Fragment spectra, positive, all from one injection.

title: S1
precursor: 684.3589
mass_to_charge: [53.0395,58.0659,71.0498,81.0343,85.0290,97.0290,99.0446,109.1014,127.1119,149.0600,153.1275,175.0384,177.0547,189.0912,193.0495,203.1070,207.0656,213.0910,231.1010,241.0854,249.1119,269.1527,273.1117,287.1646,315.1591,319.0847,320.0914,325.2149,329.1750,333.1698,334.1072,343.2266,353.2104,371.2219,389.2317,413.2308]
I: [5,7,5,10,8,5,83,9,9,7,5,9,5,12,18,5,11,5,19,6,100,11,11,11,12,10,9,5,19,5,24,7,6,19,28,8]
label: ["C4H5+",null,"C4H7O+","C5H5O+","C4H5O2+","C5H5O2+","C5H7O2+","C8H13+","C8H15O+","C9H9O2+","C10H17O+","C10H7O3+","C10H9O3+","C12H13O2+","C10H9O4+","C13H15O2+","C11H11O4+","C14H13O2+","C14H15O3+","C15H13O3+","C14H17O4+","C18H21O2+","C16H17O4+","C18H23O3+","C19H23O4+",null,"C19H14NO4+",null,"C20H25O4+","C19H25O5+","C20H16NO4+","C22H31O3+","C23H29O3+","C23H31O4+","C23H33O5+","C25H33O5+"]
ID: Best ion formula, uncertain: C34H54NO13+. Estimated probability 0.80. Energy setting: 27.5.

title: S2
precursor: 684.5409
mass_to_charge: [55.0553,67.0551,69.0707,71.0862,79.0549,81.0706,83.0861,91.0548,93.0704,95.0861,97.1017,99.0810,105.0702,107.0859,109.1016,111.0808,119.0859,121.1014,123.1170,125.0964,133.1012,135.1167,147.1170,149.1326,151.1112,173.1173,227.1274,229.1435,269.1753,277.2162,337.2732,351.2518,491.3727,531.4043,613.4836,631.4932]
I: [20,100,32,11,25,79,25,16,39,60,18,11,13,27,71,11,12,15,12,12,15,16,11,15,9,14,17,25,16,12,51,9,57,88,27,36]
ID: Low-mass fragments fit 173.1173 C9H17O3+, 149.1326 C11H17+, 147.1170 C11H15+, 135.1167 C10H15+, 133.1012 C10H13+, 125.0964 C8H13O+, 123.1170 C9H15+, 121.1014 C9H13+, 119.0859 C9H11+, 111.0808 C7H11O+, 109.1016 C8H13+, 107.0859 C8H11+, 105.0702 C8H9+, 99.0810 C6H11O+, 97.1017 C7H13+, 95.0861 C7H11+, 93.0704 C7H9+, 91.0548 C7H7+, 83.0861 C6H11+, 79.0549 C6H7+, 71.0862 C5H11+. Possible markers: 91.0548 (benzyl or tropylium). Energy setting: 27.5.

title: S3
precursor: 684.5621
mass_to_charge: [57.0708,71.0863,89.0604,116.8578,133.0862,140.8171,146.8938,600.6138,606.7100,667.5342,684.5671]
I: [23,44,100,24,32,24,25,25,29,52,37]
label: ["C4H9+","C5H11+",null,null,null,null,null,null,null,"C36H75O10+ (loss of NH3)","C36H78NO10+ (precursor)"]
ID: [M+NH4]+ of C36H74O10; a weak lead is CCCCCCCCCCCCCCCCCCOCCOCCOCCOCCOCCOCCOCCOCCOCCO or something close to it. Estimated probability 0.50. Energy setting: 27.5.
Candidates for C36H74O10 [M+NH4]+, with the chance of each: CCCCCCCCCCCCCCCCCCOCCOCCOCCOCCOCCOCCOCCOCCOCCO: 20%; none of these: 80%

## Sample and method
Species named by the depositors: Coptis chinensis
Acquired on: Q Exactive
Data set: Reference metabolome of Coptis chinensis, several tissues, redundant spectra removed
